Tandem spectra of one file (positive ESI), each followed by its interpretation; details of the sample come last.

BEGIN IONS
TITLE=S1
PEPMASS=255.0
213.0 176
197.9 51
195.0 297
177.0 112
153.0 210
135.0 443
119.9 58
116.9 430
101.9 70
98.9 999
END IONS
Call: Likely inorganic or metal-containing ion. This scan alone may not settle the call. Retention 265 s.

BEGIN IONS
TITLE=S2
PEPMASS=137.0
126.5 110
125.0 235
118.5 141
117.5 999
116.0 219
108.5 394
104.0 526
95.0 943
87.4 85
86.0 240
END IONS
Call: Likely inorganic or metal-containing ion. This scan alone may not settle the call. Retention 250 s.

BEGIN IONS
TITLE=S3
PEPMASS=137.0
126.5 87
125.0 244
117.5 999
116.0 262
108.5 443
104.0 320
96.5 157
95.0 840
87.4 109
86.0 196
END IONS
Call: Likely inorganic or metal-containing ion. This scan alone may not settle the call. Retention 253 s.

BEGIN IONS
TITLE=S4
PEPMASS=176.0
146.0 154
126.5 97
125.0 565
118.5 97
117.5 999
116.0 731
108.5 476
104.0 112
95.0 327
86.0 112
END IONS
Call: Likely inorganic or metal-containing ion. This scan alone may not settle the call. Retention 246 s.

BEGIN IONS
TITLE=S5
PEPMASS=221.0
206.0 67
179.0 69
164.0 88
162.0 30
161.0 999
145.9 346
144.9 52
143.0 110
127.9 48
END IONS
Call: Likely inorganic or metal-containing ion. This scan alone may not settle the call. Retention 264 s.

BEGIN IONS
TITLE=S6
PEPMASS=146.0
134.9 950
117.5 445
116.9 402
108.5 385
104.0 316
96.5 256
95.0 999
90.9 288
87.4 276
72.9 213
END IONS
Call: Likely inorganic or metal-containing ion. This scan alone may not settle the call. Retention 247 s.

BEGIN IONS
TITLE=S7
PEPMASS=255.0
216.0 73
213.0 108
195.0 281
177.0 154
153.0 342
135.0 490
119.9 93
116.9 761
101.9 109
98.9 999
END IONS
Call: Likely inorganic or metal-containing ion. This scan alone may not settle the call. Retention 261 s.

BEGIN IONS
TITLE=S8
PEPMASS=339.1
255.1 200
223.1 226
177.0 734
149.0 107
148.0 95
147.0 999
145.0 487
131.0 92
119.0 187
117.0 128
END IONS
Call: Best ion formula, uncertain: C16H19O8+. The call may need more than this one scan. Retention 259 s.

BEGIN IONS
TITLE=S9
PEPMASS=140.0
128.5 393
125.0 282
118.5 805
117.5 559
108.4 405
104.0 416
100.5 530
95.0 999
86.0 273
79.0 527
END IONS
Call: Likely inorganic or metal-containing ion. This scan alone may not settle the call. Retention 256 s.

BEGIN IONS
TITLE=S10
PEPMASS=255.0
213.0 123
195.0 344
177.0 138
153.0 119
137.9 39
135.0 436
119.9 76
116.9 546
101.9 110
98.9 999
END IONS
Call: Likely inorganic or metal-containing ion. This scan alone may not settle the call. Retention 263 s.

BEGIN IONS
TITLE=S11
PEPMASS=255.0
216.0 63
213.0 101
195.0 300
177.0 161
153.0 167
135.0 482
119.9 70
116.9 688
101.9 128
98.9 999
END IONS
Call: Likely inorganic or metal-containing ion. This scan alone may not settle the call. Retention 257 s.

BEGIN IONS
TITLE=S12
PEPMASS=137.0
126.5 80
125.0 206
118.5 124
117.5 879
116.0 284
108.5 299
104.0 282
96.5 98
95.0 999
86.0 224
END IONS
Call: Likely inorganic or metal-containing ion. This scan alone may not settle the call. Retention 255 s.

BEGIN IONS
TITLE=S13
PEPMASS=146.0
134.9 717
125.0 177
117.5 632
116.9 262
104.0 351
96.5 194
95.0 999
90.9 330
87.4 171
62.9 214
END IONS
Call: Likely inorganic or metal-containing ion. This scan alone may not settle the call. Retention 249 s.

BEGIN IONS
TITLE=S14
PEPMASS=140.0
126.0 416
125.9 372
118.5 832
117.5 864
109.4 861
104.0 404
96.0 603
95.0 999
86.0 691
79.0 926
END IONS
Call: Likely inorganic or metal-containing ion. This scan alone may not settle the call. Retention 249 s.

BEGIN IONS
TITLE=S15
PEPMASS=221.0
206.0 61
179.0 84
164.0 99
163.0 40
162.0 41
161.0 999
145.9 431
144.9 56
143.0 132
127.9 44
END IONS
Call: Likely inorganic or metal-containing ion. This scan alone may not settle the call. Retention 261 s.

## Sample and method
Instrument: impact HD
Material: chemical mixture standard (5 uM)
Run type: standard
Title: Human Gut Bacteria Pilot Biotransformation
